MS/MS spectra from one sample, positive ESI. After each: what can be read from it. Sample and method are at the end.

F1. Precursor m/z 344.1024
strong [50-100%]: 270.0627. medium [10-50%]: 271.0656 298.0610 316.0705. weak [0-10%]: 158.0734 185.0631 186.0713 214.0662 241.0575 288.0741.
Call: Neutral losses: C2H4 to 316.0705, C2H6O to 298.0610. Retention time: 210 s.

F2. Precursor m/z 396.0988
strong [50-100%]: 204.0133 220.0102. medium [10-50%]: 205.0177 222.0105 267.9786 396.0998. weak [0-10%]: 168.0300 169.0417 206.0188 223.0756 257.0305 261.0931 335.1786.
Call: No confident match or formula. Retention time: 219 s.

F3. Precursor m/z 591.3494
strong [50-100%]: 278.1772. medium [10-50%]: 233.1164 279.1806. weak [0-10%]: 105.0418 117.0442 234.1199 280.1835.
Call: Ranked ion formulas (unconfirmed): C28H51N2O11+ 0.10. Retention time: 226 s.

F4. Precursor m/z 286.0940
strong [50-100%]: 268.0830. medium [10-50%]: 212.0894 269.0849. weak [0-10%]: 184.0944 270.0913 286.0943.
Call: Neutral losses: H2O to 268.0830. Ranked ion formulas (unconfirmed): C12H16NO7+ 0.47. Retention time: 246 s.

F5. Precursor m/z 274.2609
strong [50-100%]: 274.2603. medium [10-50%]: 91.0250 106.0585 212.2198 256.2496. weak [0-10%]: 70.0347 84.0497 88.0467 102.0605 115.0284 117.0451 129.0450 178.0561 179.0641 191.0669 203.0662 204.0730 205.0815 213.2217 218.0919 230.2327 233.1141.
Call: Neutral losses: H2O to 256.2496. Retention time: 255 s.

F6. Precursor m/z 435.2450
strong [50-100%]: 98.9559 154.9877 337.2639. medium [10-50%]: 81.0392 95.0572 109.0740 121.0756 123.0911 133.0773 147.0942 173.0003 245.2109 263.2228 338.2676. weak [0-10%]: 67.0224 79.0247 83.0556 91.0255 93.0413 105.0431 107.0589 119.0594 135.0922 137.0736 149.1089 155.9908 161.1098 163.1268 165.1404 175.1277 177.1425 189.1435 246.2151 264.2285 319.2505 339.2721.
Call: Low-mass fragments fit 123.0911 C7H11N2+, 121.0756 C7H9N2+. Retention time: 304 s.

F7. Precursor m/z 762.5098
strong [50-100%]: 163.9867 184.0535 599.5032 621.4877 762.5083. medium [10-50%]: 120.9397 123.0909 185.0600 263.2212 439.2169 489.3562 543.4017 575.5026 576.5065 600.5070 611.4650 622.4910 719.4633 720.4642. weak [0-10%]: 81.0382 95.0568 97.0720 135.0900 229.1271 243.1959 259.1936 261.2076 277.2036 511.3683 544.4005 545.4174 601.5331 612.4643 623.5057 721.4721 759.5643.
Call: Best ion formula, uncertain: C43H73NO8P+. Retention time: 317 s.
Assigned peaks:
- 185.0600 = C12H9O2+
- 243.1959 = C14H27O3+
- 263.2212 = C14H31O4+
- 489.3562 = C30H49O5+
- 544.4005 = C33H54NO5+
- 545.4174 = C34H57O5+
- 575.5026 = C37H67O4+
- 599.5032 = C39H67O4+
- 612.4643 = C38H62NO5+
- 621.4877 = C41H65O4+
- 623.5057 = C41H67O4+
- 719.4633 = C41H68O8P+ (C2H5N lost)
- 762.5083 = C43H73NO8P+ (precursor)

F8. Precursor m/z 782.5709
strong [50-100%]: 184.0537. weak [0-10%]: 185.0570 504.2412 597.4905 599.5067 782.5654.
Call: Best ion formula, uncertain: C44H81NO8P+. Another ion of the same compound would help confirm this. Retention time: 329 s.

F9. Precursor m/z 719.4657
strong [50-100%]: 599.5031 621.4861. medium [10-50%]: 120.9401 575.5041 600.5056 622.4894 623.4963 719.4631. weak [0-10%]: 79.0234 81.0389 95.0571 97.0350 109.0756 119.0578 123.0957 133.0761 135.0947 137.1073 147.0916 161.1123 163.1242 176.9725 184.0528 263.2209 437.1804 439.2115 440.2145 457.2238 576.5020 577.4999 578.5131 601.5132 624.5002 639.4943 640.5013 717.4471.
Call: A weak lead: PA 36:4, C39H69O8P, [M+Na]+. Retention time: 348 s.
Assigned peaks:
- 263.2209 = C14H31O4+
- 599.5031 = C37H68NaO4+
- 621.4861 = C39H66NaO4+ (H3PO4 lost)
- 719.4631 = C39H69NaO8P+ (precursor)

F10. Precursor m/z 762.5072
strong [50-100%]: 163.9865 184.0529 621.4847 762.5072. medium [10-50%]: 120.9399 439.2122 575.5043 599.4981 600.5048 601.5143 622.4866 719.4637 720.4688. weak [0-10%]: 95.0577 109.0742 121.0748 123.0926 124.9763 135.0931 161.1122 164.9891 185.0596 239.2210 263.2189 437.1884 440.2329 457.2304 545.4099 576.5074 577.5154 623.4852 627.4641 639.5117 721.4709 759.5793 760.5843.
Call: A weak lead: PE 38:7, C43H72NO8P, [M+H]+. Retention time: 354 s.
Assigned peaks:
- 185.0596 = C12H9O2+
- 439.2122 = C22H34NO6P+•
- 575.5043 = C37H67O4+
- 719.4637 = C41H68O8P+ (C2H5N lost)
- 720.4688 = C41H69O8P+•
- 762.5072 = C43H73NO8P+ (precursor)

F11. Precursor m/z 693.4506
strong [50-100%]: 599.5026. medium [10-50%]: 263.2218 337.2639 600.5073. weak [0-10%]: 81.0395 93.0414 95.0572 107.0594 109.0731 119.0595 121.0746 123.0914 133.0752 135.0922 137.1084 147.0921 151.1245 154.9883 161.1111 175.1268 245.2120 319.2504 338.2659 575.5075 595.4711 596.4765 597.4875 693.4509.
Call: Best ion formula, uncertain: C39H66O8P+. Much of the strong signal is not assigned to this ion. Retention time: 361 s.

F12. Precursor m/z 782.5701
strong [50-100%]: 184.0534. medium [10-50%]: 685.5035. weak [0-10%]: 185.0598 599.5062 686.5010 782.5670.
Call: Best ion formula, uncertain: C44H81NO8P+. Another ion of the same compound would help confirm this. Retention time: 368 s.

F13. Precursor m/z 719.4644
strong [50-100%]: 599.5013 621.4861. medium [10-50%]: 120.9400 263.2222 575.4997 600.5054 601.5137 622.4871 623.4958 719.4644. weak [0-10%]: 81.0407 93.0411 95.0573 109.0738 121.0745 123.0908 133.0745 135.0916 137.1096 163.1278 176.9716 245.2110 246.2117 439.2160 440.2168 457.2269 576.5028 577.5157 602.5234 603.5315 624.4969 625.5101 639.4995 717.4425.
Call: A weak lead: PA 36:4, C39H69O8P, [M+Na]+. Retention time: 372 s.
Assigned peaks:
- 245.2110 = C14H29O3+
- 263.2222 = C14H31O4+
- 599.5013 = C37H68NaO4+
- 621.4861 = C39H66NaO4+ (H3PO4 lost)
- 719.4644 = C39H69NaO8P+ (precursor)

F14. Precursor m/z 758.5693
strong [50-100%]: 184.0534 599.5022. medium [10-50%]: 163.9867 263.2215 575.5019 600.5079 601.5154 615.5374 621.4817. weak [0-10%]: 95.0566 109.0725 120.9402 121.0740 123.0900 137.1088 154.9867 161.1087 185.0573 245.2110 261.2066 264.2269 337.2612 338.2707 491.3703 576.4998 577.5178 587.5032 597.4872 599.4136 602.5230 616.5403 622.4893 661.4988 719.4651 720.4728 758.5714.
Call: Best ion formula, uncertain: C42H81NO8P+. This scan alone may not settle the call. Retention time: 386 s.
Assigned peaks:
- 263.2215 = C14H31O4+
- 575.5019 = C37H67O4+
- 599.5022 = C39H67O4+
- 615.5374 = C40H71O4+
- 758.5714 = C42H81NO8P+ (precursor)

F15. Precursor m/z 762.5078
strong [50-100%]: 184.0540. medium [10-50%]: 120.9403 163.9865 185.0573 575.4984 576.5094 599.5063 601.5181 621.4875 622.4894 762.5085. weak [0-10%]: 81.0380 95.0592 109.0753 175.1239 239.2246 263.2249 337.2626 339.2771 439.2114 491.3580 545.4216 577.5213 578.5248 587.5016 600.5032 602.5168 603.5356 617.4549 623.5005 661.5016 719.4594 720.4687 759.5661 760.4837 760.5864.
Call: Best ion formula, uncertain: C41H74NNaO8P+. Retention time: 390 s.

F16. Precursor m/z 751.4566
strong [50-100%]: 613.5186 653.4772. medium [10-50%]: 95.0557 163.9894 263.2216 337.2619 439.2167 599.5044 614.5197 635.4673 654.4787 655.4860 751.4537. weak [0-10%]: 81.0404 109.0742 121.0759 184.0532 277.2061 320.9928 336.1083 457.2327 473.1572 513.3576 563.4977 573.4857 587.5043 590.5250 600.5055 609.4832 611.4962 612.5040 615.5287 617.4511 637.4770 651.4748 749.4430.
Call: Neutral losses: H3PO4 to 653.4772. Low-mass fragments fit 121.0759 C7H9N2+. Retention time: 392 s.

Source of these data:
Mass spectrometer: impact HD
Run type: pooled QC
Dataset: Mount Pisgah Mushrooms 2019 Samples
Tags: Mushrooms, Mount Pisgah
Accession: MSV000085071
